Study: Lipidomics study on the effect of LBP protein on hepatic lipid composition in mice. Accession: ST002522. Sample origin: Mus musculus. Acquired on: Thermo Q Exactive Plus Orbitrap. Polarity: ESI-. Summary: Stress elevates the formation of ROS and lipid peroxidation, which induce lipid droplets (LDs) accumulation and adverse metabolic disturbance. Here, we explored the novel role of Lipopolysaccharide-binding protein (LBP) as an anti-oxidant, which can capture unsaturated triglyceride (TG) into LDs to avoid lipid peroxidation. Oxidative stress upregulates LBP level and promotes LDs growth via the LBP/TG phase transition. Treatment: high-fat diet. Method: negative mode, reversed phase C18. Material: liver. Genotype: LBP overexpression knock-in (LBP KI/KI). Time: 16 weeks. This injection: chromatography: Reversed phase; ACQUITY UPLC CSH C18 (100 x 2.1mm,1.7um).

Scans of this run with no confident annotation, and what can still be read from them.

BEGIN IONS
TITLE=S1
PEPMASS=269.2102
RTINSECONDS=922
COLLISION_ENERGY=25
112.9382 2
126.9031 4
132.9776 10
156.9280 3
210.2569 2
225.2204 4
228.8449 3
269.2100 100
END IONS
Losses from the precursor: CO2 to 225.2204. Composition C16H29O3-; not identified further. A better scan would help confirm this.

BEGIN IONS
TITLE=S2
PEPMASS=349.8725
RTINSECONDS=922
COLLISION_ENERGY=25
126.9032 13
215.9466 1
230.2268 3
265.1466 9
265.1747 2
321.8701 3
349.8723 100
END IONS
Reads as inorganic or metal-containing ion. A better scan would help confirm this. Confidence 0.78.

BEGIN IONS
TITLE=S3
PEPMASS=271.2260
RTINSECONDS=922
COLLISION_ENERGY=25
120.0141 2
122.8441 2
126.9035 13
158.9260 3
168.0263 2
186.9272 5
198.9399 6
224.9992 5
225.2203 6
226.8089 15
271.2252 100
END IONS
Losses from the precursor: CH2O2 to 225.2203. Best ion formula, uncertain: C16H31O3-.

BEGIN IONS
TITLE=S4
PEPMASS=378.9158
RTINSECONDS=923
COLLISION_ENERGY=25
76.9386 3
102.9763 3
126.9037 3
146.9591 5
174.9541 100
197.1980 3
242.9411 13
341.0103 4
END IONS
Reads as inorganic or metal-containing ion. Confidence 0.80.

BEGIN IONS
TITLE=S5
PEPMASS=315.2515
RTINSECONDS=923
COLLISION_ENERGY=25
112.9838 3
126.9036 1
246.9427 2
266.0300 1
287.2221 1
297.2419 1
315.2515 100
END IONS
Best ion formula, uncertain: C18H35O4-. A better scan would help confirm this.

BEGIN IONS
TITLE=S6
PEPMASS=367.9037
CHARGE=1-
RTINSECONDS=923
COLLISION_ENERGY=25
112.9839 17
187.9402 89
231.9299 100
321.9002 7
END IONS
Reads as inorganic or metal-containing ion. Confidence 0.80.

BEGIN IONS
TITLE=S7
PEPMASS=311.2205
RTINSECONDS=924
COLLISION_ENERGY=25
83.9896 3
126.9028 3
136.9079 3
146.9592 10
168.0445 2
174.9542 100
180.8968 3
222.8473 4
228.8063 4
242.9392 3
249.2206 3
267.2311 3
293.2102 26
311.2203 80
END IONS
Best ion formula, uncertain: C18H31O4-. The spectrum may be mixed.

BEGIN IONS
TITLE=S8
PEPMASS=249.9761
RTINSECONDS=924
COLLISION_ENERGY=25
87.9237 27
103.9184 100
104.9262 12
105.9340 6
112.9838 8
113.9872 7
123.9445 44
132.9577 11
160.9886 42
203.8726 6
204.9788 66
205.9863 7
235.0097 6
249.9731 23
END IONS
Reads as inorganic or metal-containing ion. Confidence 0.80.

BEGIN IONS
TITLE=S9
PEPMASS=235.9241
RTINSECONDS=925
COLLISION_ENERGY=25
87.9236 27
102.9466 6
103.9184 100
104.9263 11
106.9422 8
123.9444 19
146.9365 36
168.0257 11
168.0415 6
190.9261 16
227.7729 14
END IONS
Reads as inorganic or metal-containing ion. Confidence 0.80.

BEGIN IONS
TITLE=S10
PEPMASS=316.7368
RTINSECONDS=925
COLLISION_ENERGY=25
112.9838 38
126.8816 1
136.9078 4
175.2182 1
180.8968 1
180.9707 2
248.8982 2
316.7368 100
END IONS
Reads as inorganic or metal-containing ion. Confidence 0.80. The spectrum may be mixed.

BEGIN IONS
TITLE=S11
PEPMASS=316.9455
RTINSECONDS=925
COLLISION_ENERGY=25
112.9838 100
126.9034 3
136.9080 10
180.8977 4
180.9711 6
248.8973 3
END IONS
Reads as inorganic or metal-containing ion. Confidence 0.80. The spectrum may be mixed.

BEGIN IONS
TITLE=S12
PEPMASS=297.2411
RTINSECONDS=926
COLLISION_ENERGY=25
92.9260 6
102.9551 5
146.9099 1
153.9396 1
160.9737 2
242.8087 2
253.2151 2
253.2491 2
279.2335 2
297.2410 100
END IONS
Reads as inorganic or metal-containing ion. Confidence 0.80.

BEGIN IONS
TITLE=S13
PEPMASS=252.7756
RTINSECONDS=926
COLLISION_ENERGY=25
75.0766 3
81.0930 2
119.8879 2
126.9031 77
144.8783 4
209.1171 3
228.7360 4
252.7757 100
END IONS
Reads as inorganic or metal-containing ion. Confidence 0.65.

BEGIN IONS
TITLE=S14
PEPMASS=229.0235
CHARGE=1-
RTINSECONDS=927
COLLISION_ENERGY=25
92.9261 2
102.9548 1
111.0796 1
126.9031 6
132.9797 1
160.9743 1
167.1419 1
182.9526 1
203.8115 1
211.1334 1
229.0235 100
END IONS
Reads as inorganic or metal-containing ion. Confidence 0.80.

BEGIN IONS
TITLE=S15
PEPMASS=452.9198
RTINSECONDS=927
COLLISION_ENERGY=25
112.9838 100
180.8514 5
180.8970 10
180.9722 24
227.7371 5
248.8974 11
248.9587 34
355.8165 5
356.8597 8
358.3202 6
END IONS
Reads as inorganic or metal-containing ion. Confidence 0.80.

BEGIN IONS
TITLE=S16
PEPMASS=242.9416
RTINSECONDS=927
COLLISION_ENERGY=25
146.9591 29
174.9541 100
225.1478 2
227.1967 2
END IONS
Reads as inorganic or metal-containing ion. A better scan would help confirm this. Confidence 0.78.

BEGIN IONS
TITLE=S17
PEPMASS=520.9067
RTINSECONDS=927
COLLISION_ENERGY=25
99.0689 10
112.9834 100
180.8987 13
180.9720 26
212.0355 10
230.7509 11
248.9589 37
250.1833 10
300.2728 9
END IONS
Reads as inorganic or metal-containing ion. Confidence 0.80.

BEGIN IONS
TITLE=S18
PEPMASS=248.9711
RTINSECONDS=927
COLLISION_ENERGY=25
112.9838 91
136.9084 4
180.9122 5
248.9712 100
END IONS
Reads as inorganic or metal-containing ion. A better scan would help confirm this. Confidence 0.78. The spectrum may be mixed.

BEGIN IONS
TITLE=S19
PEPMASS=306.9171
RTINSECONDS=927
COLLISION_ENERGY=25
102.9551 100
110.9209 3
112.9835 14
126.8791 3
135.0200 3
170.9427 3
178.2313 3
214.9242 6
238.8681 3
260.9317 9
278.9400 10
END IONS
Reads as inorganic or metal-containing ion. Confidence 0.80.

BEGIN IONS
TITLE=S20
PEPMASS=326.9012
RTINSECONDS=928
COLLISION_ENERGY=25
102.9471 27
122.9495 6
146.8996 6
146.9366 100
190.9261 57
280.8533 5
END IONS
Reads as inorganic or metal-containing ion. Confidence 0.80.

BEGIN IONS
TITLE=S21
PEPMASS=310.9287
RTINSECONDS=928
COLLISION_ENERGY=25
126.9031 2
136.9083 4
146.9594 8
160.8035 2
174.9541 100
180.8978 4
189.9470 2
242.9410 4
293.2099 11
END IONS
Reads as inorganic or metal-containing ion. Confidence 0.80. The spectrum may be mixed.

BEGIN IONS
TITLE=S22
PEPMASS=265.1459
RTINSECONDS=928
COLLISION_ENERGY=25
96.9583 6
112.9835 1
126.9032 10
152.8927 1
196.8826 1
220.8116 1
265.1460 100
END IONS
Reads as inorganic or metal-containing ion. Confidence 0.80.

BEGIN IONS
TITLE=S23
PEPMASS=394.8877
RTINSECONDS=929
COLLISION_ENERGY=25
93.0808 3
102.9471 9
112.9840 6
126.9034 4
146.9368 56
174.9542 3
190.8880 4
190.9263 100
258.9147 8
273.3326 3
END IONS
Reads as inorganic or metal-containing ion. Confidence 0.80.

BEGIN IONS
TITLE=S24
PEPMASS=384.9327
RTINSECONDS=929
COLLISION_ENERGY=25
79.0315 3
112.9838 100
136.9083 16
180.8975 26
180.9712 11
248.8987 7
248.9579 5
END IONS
Reads as inorganic or metal-containing ion. Confidence 0.80.

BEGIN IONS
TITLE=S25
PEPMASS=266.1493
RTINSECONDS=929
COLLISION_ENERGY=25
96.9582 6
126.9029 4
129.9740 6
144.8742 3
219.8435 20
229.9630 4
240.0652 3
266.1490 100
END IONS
Reads as inorganic or metal-containing ion. Confidence 0.80.

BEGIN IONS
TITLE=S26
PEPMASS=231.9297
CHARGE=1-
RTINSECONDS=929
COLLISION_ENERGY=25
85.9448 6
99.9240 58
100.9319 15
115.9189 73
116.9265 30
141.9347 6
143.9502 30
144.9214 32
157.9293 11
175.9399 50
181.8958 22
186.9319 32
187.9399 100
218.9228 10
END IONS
Reads as inorganic or metal-containing ion. Confidence 0.80.

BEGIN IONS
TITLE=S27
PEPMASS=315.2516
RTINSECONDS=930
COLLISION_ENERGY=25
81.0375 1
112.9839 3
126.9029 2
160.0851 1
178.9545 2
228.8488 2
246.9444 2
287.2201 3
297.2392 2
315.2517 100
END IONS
Losses from the precursor: C2H4 to 287.2201. Best ion formula, uncertain: C18H35O4-. A better scan would help confirm this.

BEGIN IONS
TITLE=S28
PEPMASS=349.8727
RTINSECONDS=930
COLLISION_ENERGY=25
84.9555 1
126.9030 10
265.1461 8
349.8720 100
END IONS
Reads as inorganic or metal-containing ion. A better scan would help confirm this. Confidence 0.78.

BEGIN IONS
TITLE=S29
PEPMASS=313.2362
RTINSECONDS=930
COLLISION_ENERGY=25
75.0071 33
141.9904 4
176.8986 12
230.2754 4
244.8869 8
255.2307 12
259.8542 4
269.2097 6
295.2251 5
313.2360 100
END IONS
Losses from the precursor: H2O to 295.2251. Fragment formulas: 295.2251 C18H31O3-, 269.2097 C16H29O3-, 255.2307 C16H31O2-. Best ion formula, uncertain: C18H33O4-.
